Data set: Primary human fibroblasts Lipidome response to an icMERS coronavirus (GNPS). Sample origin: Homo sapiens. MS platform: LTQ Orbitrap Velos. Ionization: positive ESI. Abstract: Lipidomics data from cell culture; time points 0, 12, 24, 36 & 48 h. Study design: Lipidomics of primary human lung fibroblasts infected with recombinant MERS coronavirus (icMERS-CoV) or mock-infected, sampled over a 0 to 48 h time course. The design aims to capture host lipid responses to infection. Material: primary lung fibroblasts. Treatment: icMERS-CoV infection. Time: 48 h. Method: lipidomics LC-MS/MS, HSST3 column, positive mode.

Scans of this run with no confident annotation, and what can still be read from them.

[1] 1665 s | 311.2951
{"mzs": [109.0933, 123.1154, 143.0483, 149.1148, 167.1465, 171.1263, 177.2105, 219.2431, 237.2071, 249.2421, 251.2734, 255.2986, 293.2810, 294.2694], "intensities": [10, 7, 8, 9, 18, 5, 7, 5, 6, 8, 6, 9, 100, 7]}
Ion C20H39O2+, likely [M+H]+ of C20H38O2; structure open.

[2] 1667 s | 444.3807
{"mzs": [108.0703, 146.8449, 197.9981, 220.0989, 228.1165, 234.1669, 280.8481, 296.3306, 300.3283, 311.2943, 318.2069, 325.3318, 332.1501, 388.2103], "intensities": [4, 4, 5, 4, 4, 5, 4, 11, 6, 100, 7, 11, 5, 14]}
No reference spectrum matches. Candidate ion formulas, none certain: C29H50NO2+ (43% of fragment height).

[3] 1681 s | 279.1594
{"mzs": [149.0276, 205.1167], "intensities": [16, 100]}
Ion formula probably C16H23O4+. Some main peaks are unassigned, so the spectrum may be mixed.

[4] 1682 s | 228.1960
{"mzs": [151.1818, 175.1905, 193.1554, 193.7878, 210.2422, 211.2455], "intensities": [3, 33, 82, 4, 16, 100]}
Ion formula probably C13H26NO2+. Some main peaks are unassigned, so the spectrum may be mixed.

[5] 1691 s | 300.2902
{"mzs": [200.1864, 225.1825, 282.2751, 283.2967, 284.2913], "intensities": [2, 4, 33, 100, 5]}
The ion is C18H38NO2+. Some main peaks are unassigned, so the spectrum may be mixed.

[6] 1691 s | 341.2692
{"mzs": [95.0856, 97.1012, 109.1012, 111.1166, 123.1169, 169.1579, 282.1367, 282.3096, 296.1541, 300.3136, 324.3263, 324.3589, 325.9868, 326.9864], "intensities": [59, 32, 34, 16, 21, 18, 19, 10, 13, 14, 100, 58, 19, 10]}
Ion formula probably C20H37O4+. This spectrum alone may not be enough to confirm it.

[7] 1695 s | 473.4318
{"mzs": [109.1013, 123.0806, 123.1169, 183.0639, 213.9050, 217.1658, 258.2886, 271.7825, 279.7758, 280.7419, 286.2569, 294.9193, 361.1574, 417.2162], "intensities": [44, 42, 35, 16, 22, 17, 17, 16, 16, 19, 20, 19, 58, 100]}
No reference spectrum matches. No formula scored well. Low-mass fragments fit 123.1169 C9H15+, 109.1013 C8H13+.

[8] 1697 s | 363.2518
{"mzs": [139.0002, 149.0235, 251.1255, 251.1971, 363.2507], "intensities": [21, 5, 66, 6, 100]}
Likely Bis(2-ethylhexyl), CCCCC(CC)COC(=O)C=CC(=O)OCC(CC)CCCC or a close isomer (C20H36O4, [M+Na]+). Class: Fatty Acyls.
Chance of each structure for C20H36O4 [M+Na]+: 48% Bis(2-ethylhexyl), CCCCC(CC)COC(=O)C=CC(=O)OCC(CC)CCCC; 7% 2-Butenedioic acid (2Z)-, dioctyl ester, CCCCCCCCOC(=O)C=CC(=O)OCCCCCCCC; 3% bis(6-methylheptyl) (Z)-but-2-enedioate, CC(C)CCCCCOC(=O)C=CC(=O)OCCCCCC(C)C; 42% something else
Peak assignments: 139.0002 = C4H4NaO4+; 251.1255 = C12H20NaO4+; 251.1971 = C14H28NaO2+; 363.2507 = precursor
